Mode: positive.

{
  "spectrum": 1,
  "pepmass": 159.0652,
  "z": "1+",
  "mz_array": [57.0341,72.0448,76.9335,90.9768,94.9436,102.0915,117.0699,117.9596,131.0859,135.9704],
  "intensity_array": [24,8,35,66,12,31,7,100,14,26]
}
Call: Ion formula probably C7H11O4+. It comes off at 329 s.

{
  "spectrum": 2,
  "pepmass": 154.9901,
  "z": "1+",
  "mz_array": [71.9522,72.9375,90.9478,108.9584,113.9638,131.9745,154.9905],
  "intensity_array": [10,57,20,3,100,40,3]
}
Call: Reads as inorganic or metal-containing ion. (p = 0.80). It comes off at 330 s.

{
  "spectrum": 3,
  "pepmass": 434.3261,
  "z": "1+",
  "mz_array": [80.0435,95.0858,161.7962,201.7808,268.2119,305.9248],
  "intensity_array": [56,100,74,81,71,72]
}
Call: Ion formula probably C26H44NO4+. It comes off at 331 s.

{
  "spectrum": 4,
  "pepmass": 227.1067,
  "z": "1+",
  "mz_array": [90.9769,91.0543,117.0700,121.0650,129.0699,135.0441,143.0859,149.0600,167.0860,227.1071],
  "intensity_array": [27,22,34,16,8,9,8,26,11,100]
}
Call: Tentatively Pinosylvin methyl ether, COc1cc(O)cc(C=Cc2ccccc2)c1 (C15H14O2, [M+H]+). (p = 0.64). It comes off at 331 s.
Peak formulas, by exact mass: 227.1071 precursor; 167.0860 C13H11+ (C2H4O2 lost); 149.0600 C9H9O2+ (C6H6 lost); 143.0859 C11H11+ (C4H4O2 lost); 135.0441 C8H7O2+ (C7H8 lost); 129.0699 C10H9+ (C5H6O2 lost); 121.0650 C8H9O+; 117.0700 C9H9+; 91.0543 C7H7+
Chance of each structure for C15H14O2 [M+H]+: Pinosylvin methyl ether, COc1cc(O)cc(C=Cc2ccccc2)c1: 0.64; C=C1C(OC)=CC(=O)C1C=Cc1ccccc1: 0.04; 5-methoxy-2-[(E)-2-phenylethenyl]phenol, COc1ccc(C=Cc2ccccc2)c(O)c1: 0.03; something else: 0.29

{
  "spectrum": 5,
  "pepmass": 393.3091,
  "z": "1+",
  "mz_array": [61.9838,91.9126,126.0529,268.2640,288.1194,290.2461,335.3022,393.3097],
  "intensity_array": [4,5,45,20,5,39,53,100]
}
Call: Ion formula probably C21H42N2NaO3+. Likely class: Carboxylic acids and derivatives. (p = 0.79). It comes off at 332 s.
Peak formulas, by exact mass: 393.3097 precursor; 290.2461 C17H33NNaO+; 268.2640 C17H34NO+; 126.0529 C4H9NNaO2+

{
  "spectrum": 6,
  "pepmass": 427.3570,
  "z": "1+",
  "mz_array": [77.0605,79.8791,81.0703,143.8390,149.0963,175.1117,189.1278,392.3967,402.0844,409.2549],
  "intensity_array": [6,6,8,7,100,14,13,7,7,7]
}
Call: Ion C29H47O2+, likely [M+H]+ of C29H46O2; structure open. Likely class: Prenol lipids. (p = 0.81). It comes off at 333 s.
Peak formulas, by exact mass: 189.1278 C13H17O+; 175.1117 C12H15O+; 149.0963 C10H13O+; 81.0703 C6H9+; 77.0605 C3H9O2+
Chance of each structure for C29H46O2 [M+H]+: CC(C)=CCCC(C)=CCCC(C)CCCC1(C)CCc2c(C)c(O)c(C)c(C)c2O1: 0.14; CC(=CCCC1(C)CCc2c(C)cc(C)c(C)c2O1)CCC=C(C)CCCC(C)CO (in silico): 0.09; something else: 0.77

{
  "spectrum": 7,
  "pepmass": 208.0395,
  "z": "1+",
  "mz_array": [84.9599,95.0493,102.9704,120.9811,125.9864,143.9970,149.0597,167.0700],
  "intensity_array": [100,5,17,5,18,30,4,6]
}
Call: Reads as inorganic or metal-containing ion. (p = 0.80). It comes off at 333 s.

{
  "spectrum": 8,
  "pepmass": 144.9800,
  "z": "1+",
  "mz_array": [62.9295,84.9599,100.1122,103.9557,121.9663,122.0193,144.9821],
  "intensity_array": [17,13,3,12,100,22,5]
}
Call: Reads as inorganic or metal-containing ion. (p = 0.80). It comes off at 335 s.

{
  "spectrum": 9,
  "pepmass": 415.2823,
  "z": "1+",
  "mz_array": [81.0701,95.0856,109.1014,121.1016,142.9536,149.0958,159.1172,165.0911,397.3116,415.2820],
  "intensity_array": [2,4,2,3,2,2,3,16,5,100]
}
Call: Ion formula probably C24H40NaO4+. (p = 0.89). It comes off at 342 s.
Peak formulas, by exact mass: 415.2820 precursor; 165.0911 C10H13O2+; 159.1172 C12H15+; 149.0958 C10H13O+; 121.1016 C9H13+; 109.1014 C8H13+; 95.0856 C7H11+; 81.0701 C6H9+
Chance of each structure for C24H40O4 [M+Na]+: Isodeoxycholic acid, CC(CCC(=O)O)C1CCC2C3C(O)CC4CCCCC4(C)C3CC(O)C12C: 0.07; CC(CCC(=O)O)C1CCC2C3CCC4CC(O)CCC4(C)C3C(O)CC12C: 0.06; CC(CCC(=O)O)C1CCC2C3CCC4(O)CC(O)CCC4(C)C3CCC12C: 0.06; CC(CCC(=O)O)C1CC(O)C2C3CCC4CC(O)CCC4(C)C3CCC12C: 0.04; 1beta,3alpha-Dihydroxy-5beta-cholan-24-oic Acid, CC(CCC(=O)O)C1CCC2C3CCC4CC(O)CC(O)C4(C)C3CCC12C: 0.04; something else: 0.73

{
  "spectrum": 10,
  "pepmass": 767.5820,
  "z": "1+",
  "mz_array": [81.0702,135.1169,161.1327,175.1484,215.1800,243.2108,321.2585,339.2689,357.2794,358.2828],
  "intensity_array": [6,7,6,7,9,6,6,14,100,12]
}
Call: [M+H]+ of C48H78O7; a weak lead is CC(CCC(=O)OC1CCC2(C)C(CCC3C2CC(O)C2(C)C(C(C)CCC(=O)O)CCC32)C1)C1CCC2C3CCC4CC(O)CCC4(C)C3CC(O)C12C or something close to it. Likely class: Steroids and steroid derivatives. (p = 0.51). It comes off at 346 s.
Peak formulas, by exact mass: 357.2794 C24H37O2+; 339.2689 C24H35O+; 321.2585 C24H33+; 243.2108 C18H27+; 215.1800 C16H23+; 175.1484 C13H19+; 161.1327 C12H17+; 135.1169 C10H15+; 81.0702 C6H9+

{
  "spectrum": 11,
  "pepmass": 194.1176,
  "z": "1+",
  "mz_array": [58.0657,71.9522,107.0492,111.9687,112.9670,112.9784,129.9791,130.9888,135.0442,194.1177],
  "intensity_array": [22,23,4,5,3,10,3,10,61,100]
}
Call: Ion C11H16NO2+, likely [M]+ of C11H16NO2; structure open. (p = 0.81). It comes off at 348 s.
Peak formulas, by exact mass: 194.1177 precursor; 135.0442 C8H7O2+ (C3H9N lost); 107.0492 C7H7O+ (C4H9NO lost); 58.0657 C3H8N+
Chance of each structure for C11H16NO2 [M]+: (4-carboxyphenyl)methyl-trimethylazanium, C[N+](C)(C)Cc1ccc(C(=O)O)cc1: 0.48; (3-carboxyphenyl)methyl-trimethylazanium, C[N+](C)(C)Cc1cccc(C(=O)O)c1: 0.03; something else: 0.49

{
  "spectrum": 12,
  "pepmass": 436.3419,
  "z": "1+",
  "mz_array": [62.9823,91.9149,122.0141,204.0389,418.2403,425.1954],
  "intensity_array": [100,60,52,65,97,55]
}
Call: Ion formula probably C26H46NO4+. It comes off at 348 s.

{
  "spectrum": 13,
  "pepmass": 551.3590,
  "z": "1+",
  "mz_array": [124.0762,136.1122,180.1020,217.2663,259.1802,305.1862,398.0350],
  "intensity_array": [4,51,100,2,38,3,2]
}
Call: Fragments with one fitting formula: 136.1122 C9H14N+. Tentative formulas, best first: C32H47N4O4+ (score 0.15, explains 87%). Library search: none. It comes off at 348 s.

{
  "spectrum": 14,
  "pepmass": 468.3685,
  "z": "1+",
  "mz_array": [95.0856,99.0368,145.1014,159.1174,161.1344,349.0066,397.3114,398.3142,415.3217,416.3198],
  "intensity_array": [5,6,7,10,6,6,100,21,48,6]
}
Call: Likely trihydroxycholestanoic acid, CC(CCCC(C)C1CCC2C3C(O)CC4CC(O)CCC4(C)C3CC(O)C12C)C(=O)O or a close isomer (C27H46O5, [M+NH4]+). Likely class: Steroids and steroid derivatives. (p = 0.78). It comes off at 349 s.
Peak formulas, by exact mass: 415.3217 C27H43O3+ (2 H2O + NH3 lost); 397.3114 C27H41O2+ (H9NO3 lost); 159.1174 C12H15+; 145.1014 C11H13+; 95.0856 C7H11+
Chance of each structure for C27H46O5 [M+NH4]+: trihydroxycholestanoic acid, CC(CCCC(C)C1CCC2C3C(O)CC4CC(O)CCC4(C)C3CC(O)C12C)C(=O)O: 0.44; CCC1C(O)C2C(CC(O)C3(C)C(C(C)CC(C)C(=O)O)CCC23)C2(C)CCC(O)CC12: 0.09; 3alpha,7alpha,24-trihydroxy-5beta-cholestan-26-oic acid, CC(CCC(O)C(C)C(=O)O)C1CCC2C3C(O)CC4CC(O)CCC4(C)C3CCC12C: 0.06; 1beta,3alpha,7alpha-trihydroxy-5beta-cholestan-26-oic acid, CC(CCCC(C)C1CCC2C3C(O)CC4CC(O)CC(O)C4(C)C3CCC12C)C(=O)O: 0.05; CCCC1C(O)C2C(CC(O)C3(C)C(C(C)CCC(=O)O)CCC23)C2(C)CCC(O)CC12: 0.05; something else: 0.31

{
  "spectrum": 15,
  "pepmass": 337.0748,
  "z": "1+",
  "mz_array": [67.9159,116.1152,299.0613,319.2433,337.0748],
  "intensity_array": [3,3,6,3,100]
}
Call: Reads as siloxane background ion. A better scan would help confirm this. (p = 0.93). It comes off at 352 s.

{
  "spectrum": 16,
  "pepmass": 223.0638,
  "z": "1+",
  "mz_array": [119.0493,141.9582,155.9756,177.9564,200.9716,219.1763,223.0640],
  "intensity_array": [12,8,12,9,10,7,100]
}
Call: Reads as inorganic or metal-containing ion. (p = 0.80). It comes off at 352 s.

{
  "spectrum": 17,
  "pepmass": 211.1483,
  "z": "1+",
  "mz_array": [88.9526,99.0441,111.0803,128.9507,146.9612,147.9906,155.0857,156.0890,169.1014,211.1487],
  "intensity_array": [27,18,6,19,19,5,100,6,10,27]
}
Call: Ion formula C16H19+; adduct and structure open. A better scan would help confirm this. (p = 0.96). It comes off at 354 s.
Peak formulas, by exact mass: 211.1487 precursor; 169.1014 C13H13+ (C3H6 lost); 155.0857 C12H11+ (C4H8 lost)

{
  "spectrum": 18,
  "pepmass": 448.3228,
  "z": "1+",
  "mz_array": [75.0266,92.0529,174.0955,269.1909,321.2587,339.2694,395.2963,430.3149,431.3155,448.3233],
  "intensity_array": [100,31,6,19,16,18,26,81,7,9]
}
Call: Ion formula probably C27H46NO2S+. A better scan would help confirm this. (p = 0.61). It comes off at 357 s.
Peak formulas, by exact mass: 448.3233 precursor; 430.3149 C27H44NOS+ (H2O lost); 339.2694 C24H35O+; 321.2587 C24H33+; 269.1909 C19H25O+; 174.0955 C8H16NOS+; 92.0529 C3H10NS+; 75.0266 C3H7S+
Chance of each structure for C27H47NO3S [M+H-H2O]+: CSCCNC(=O)CCC(C)C1CCC2C3C(O)CC4CC(O)CCC4(C)C3CCC12C: 0.13; CSCCNC(=O)CCC(C)C1CCC2C3CC(O)C4CC(O)CCC4(C)C3CCC12C (in silico): 0.06; something else: 0.81

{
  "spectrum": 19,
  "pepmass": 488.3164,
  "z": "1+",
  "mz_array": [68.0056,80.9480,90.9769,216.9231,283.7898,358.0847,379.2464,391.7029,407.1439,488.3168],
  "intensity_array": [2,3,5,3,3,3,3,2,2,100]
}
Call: Ion formula probably C27H47NNaO3S+. Another ion of the same compound would help confirm this. It comes off at 357 s.

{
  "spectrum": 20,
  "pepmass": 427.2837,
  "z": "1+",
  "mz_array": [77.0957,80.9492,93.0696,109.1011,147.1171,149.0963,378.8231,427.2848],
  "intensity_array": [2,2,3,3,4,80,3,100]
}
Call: Ion formula probably C27H39O4+. (p = 0.73). It comes off at 357 s.
Peak formulas, by exact mass: 427.2848 precursor; 149.0963 C10H13O+; 147.1171 C11H15+; 109.1011 C8H13+; 93.0696 C7H9+

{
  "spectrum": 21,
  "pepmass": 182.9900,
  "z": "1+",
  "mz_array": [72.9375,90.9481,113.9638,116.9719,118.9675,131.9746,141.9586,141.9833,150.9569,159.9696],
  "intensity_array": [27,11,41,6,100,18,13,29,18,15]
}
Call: Reads as inorganic or metal-containing ion. (p = 0.80). It comes off at 358 s.

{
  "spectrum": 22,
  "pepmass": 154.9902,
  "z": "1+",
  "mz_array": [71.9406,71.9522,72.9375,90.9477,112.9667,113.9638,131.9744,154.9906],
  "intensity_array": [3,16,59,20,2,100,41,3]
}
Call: Reads as inorganic or metal-containing ion. (p = 0.80). It comes off at 363 s.

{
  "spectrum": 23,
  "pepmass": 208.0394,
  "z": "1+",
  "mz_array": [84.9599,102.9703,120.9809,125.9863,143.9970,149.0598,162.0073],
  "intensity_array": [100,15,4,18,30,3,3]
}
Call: Likely calcium adduct ion: CaC7H10N3O2+. (p = 0.80). It comes off at 364 s.

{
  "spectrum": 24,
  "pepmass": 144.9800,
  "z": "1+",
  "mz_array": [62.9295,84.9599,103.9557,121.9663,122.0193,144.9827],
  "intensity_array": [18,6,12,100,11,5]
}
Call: Reads as inorganic or metal-containing ion. (p = 0.80). It comes off at 366 s.

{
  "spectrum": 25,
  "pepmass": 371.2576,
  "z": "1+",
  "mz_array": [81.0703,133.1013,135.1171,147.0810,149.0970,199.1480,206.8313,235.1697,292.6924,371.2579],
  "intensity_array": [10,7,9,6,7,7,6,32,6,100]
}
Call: Ion formula probably C24H35O3+. (p = 0.74). It comes off at 370 s.
Peak formulas, by exact mass: 371.2579 precursor; 235.1697 C15H23O2+; 199.1480 C15H19+; 149.0970 C10H13O+; 147.0810 C10H11O+; 135.1171 C10H15+; 133.1013 C10H13+; 81.0703 C6H9+

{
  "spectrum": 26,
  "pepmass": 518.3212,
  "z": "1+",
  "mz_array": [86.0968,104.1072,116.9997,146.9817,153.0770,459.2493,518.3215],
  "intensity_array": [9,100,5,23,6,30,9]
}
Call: Likely the lipid LPC 16:0 (C24H50NO7P, [M+Na]+). (p = 0.72). It comes off at 374 s.
Peak formulas, by exact mass: 518.3215 precursor; 459.2493 C21H41NaO7P+ (C3H9N lost); 146.9817 C2H5NaO4P+; 104.1072 C5H14NO+; 86.0968 C5H12N+

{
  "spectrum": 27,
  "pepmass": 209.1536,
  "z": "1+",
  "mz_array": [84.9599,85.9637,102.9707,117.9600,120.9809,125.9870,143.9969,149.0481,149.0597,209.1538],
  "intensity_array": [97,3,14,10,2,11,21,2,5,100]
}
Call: Ion formula C13H21O2+; adduct and structure open. A better scan would help confirm this. Some main peaks are unassigned, so the spectrum may be mixed. It comes off at 374 s.

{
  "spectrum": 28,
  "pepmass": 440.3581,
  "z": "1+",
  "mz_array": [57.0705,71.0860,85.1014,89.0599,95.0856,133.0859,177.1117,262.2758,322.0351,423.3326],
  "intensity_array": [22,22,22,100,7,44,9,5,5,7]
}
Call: [M+NH4]+ of C22H46O7; a weak lead is CCCCCCCCCCOCCOCCOCCOCCOCCOCCO or something close to it. Likely class: Organooxygen compounds. (p = 0.62). It comes off at 377 s.
Peak formulas, by exact mass: 423.3326 C22H47O7+ (NH3 lost); 177.1117 C8H17O4+; 133.0859 C6H13O3+; 95.0856 C7H11+; 89.0599 C4H9O2+; 85.1014 C6H13+; 71.0860 C5H11+; 57.0705 C4H9+
Chance of each structure for C22H46O7 [M+NH4]+: CCCCCCCCCCOCCOCCOCCOCCOCCOCCO: 0.62; CC(C)CCCCCCCOCCOCCOCCOCCOCCOCCO: 0.06; something else: 0.32

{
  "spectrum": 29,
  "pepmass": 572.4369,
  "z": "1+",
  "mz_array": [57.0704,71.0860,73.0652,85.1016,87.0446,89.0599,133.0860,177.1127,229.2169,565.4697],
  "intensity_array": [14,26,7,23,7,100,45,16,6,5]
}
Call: [M+NH4]+ of C28H58O10; a weak lead is CCCCCCCCCCOCCOCCOCCOCCOCCOCCOCCOCCOCCO or something close to it. Likely class: Organooxygen compounds. (p = 0.53). It comes off at 377 s.
Peak formulas, by exact mass: 229.2169 C14H29O2+; 177.1127 C8H17O4+; 133.0860 C6H13O3+; 89.0599 C4H9O2+; 87.0446 C4H7O2+; 85.1016 C6H13+; 73.0652 C4H9O+; 71.0860 C5H11+; 57.0704 C4H9+
Chance of each structure for C28H58O10 [M+NH4]+: CCCCCCCCCCOCCOCCOCCOCCOCCOCCOCCOCCOCCO: 0.53; CC(C)CCCCCCCOCCOCCOCCOCCOCCOCCOCCOCCOCCO: 0.04; something else: 0.43

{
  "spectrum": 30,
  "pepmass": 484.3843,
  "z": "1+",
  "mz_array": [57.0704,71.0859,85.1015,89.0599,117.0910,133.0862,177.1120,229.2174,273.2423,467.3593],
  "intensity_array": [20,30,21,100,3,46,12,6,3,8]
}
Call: [M+NH4]+ of C24H50O8; a weak lead is CCCCCCCCCCOCCOCCOCCOCCOCCOCCOCCO or something close to it. Likely class: Organooxygen compounds. (p = 0.68). It comes off at 378 s.
Peak formulas, by exact mass: 467.3593 C24H51O8+ (NH3 lost); 229.2174 C14H29O2+; 177.1120 C8H17O4+; 133.0862 C6H13O3+; 89.0599 C4H9O2+; 85.1015 C6H13+; 71.0859 C5H11+; 57.0704 C4H9+
Chance of each structure for C24H50O8 [M+NH4]+: CCCCCCCCCCOCCOCCOCCOCCOCCOCCOCCO: 0.68; something else: 0.32

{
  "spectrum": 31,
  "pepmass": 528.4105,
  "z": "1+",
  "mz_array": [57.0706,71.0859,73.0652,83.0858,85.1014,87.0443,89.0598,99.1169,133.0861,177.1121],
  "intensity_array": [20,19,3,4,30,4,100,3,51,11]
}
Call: Likely CCCCCCCCCCOCCOCCOCCOCCOCCOCCOCCOCCO or a close isomer (C26H54O9, [M+NH4]+). Likely class: Organooxygen compounds. (p = 0.71). It comes off at 378 s.
Peak formulas, by exact mass: 177.1121 C8H17O4+; 133.0861 C6H13O3+; 89.0598 C4H9O2+; 85.1014 C6H13+; 83.0858 C6H11+; 71.0859 C5H11+; 57.0706 C4H9+
Chance of each structure for C26H54O9 [M+NH4]+: CCCCCCCCCCOCCOCCOCCOCCOCCOCCOCCOCCO: 0.71; something else: 0.29

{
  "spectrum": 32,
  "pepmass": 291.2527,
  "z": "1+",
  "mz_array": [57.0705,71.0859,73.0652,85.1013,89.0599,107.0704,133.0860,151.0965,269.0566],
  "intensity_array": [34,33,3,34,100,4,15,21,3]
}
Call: [M+H]+ of C16H34O4; a weak lead is 2-[2-(2-decoxyethoxy)ethoxy]ethanol, CCCCCCCCCCOCCOCCOCCO or something close to it. Likely class: Organooxygen compounds. (p = 0.54). It comes off at 378 s.
Peak formulas, by exact mass: 151.0965 C6H15O4+; 107.0704 C4H11O3+; 85.1013 C6H13+; 71.0859 C5H11+; 57.0705 C4H9+
Chance of each structure for C16H34O4 [M+H]+: 2-[2-(2-decoxyethoxy)ethoxy]ethanol, CCCCCCCCCCOCCOCCOCCO: 0.54; 2-[2-(2-decan-2-yloxyethoxy)ethoxy]ethanol, CCCCCCCCC(C)OCCOCCOCCO: 0.04; something else: 0.42

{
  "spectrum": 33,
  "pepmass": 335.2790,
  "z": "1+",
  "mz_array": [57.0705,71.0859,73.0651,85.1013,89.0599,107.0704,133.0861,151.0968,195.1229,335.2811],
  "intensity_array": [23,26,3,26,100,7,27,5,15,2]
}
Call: [M+H]+ of C18H38O5; a weak lead is 2-[2-[2-(2-decoxyethoxy)ethoxy]ethoxy]ethanol, CCCCCCCCCCOCCOCCOCCOCCO or something close to it. Likely class: Organooxygen compounds. (p = 0.70). It comes off at 378 s.
Peak formulas, by exact mass: 335.2811 precursor; 195.1229 C8H19O5+; 151.0968 C6H15O4+; 107.0704 C4H11O3+; 85.1013 C6H13+; 71.0859 C5H11+; 57.0705 C4H9+
Chance of each structure for C18H38O5 [M+H]+: 2-[2-[2-(2-decoxyethoxy)ethoxy]ethoxy]ethanol, CCCCCCCCCCOCCOCCOCCOCCO: 0.70; something else: 0.30

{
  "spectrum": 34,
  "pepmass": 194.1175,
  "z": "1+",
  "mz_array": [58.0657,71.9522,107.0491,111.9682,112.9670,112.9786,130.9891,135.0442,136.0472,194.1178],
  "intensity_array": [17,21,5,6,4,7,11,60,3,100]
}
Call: Ion C11H16NO2+, likely [M]+ of C11H16NO2; structure open. (p = 0.81). It comes off at 379 s.
Peak formulas, by exact mass: 194.1178 precursor; 135.0442 C8H7O2+ (C3H9N lost); 107.0491 C7H7O+ (C4H9NO lost); 58.0657 C3H8N+
Chance of each structure for C11H16NO2 [M]+: (4-carboxyphenyl)methyl-trimethylazanium, C[N+](C)(C)Cc1ccc(C(=O)O)cc1: 0.48; (3-carboxyphenyl)methyl-trimethylazanium, C[N+](C)(C)Cc1cccc(C(=O)O)c1: 0.03; something else: 0.49

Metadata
Organism or sample type: Rattus norvegicus
Mass spectrometer: Q Exactive
Study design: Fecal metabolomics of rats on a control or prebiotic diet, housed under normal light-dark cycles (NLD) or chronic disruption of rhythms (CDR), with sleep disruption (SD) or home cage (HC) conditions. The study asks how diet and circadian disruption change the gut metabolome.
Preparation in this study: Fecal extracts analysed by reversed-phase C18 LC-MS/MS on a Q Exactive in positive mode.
Material: feces
Setting: normal light-dark cycle
Treatment: control diet
Dataset: ONR Primary - Rat - fecal
Tags: ONR, Stool, metabolomics, sleep, GNPS
